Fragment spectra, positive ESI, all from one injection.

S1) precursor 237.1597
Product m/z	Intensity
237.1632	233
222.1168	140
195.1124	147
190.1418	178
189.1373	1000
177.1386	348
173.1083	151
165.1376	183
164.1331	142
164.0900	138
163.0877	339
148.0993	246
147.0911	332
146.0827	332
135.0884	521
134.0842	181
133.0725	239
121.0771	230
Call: Best ion formula, uncertain: C13H21N2O2+. (p = 0.54). RT = 5.6 min.
Peaks:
121.0771 = C7H9N2+
134.0842 = C8H10N2+•
146.0827 = C9H10N2+•
148.0993 = C9H12N2+•
163.0877 = C9H11N2O+ (loss of C4H10O)
165.1376 = C10H17N2+ (loss of C3H4O2)
173.1083 = C11H13N2+ (loss of C2H8O2)
177.1386 = C11H17N2+ (loss of C2H4O2)
189.1373 = C12H17N2+ (loss of CH4O2)
195.1124 = C10H15N2O2+ (loss of C3H6)

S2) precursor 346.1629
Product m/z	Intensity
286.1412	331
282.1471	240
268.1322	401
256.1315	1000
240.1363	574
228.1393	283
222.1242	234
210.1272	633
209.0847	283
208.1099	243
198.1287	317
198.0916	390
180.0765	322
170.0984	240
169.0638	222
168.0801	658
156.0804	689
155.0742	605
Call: Best ion formula, uncertain: C19H24NO5+. This scan alone may not settle the call. (p = 0.80). RT = 6.3 min.
Peaks:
156.0804 = C11H10N+
168.0801 = C12H10N+
169.0638 = C12H9O+
198.0916 = C13H12NO+
198.1287 = C14H16N+
208.1099 = C12H16O3+•
209.0847 = C14H11NO+•
210.1272 = C15H16N+
222.1242 = C13H18O3+•
228.1393 = C15H18NO+
240.1363 = C16H18NO+
256.1315 = C16H18NO2+ (loss of C3H6O3)
268.1322 = C17H18NO2+ (loss of C2H6O3)
282.1471 = C18H20NO2+ (loss of CH2O2 + H2O)

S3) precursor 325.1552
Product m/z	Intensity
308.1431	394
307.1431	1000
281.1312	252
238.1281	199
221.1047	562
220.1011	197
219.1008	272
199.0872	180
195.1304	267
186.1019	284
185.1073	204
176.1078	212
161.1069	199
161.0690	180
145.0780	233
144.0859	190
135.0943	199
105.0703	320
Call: Ion C19H21N2O3+, likely [M+H]+ of C19H20N2O3; structure open. RT = 5.4 min

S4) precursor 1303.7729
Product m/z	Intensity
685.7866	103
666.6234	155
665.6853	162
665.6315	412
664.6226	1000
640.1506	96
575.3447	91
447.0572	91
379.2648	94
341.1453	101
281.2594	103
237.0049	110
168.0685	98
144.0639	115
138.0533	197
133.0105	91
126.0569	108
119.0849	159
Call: Fragments with one fitting formula: 119.0849 C9H11+. RT = 9.8 min

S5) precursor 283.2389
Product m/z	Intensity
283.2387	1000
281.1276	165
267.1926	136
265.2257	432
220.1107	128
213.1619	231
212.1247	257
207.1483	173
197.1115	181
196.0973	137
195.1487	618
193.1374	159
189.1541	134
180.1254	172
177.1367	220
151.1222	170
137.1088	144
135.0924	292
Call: Tentative formulas, best first: C16H31N2O2+ (score 0.71, explains 36%). If right, neutral C16H30N2O2, [M+H]+. Under C16H31N2O2+: assigned ions: 265.2257 C16H29N2O+, 195.1487 C11H19N2O+, 151.1222 C9H15N2+. RT = 5.3 min

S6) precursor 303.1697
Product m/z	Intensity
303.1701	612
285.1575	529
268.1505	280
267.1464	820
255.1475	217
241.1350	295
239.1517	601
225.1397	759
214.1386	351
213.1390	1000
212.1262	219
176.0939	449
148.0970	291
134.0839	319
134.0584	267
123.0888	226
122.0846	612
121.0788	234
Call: Best ion formula, uncertain: C17H23N2O3+. (p = 0.57). RT = 5.6 min.
Peaks:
122.0846 = C7H10N2+•
134.0839 = C8H10N2+•
148.0970 = C6H14NO3+
176.0939 = C10H12N2O+•
213.1390 = C14H17N2+ (loss of C3H6O3)
225.1397 = C15H17N2+ (loss of C2H6O3)
239.1517 = C13H21NO3+•
241.1350 = C15H17N2O+ (loss of C2H6O2)
255.1475 = C16H19N2O+ (loss of CH4O2)
285.1575 = C17H21N2O2+ (loss of H2O)
303.1701 = precursor

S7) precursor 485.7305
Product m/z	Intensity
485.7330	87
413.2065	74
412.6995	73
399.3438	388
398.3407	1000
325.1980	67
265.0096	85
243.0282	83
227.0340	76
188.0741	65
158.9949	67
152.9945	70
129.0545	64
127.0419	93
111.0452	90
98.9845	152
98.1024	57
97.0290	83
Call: Fragments with one fitting formula: 111.0452 C6H7O2+, 97.0290 C5H5O2+. RT = 5.9 min

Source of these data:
Source: Solanum tuberosum
MS platform: maXis Impact
Method: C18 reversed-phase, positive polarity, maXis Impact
Strain: Russet Burbank
Flesh color: White
Treatment: Chips
Material: potato tuber
Data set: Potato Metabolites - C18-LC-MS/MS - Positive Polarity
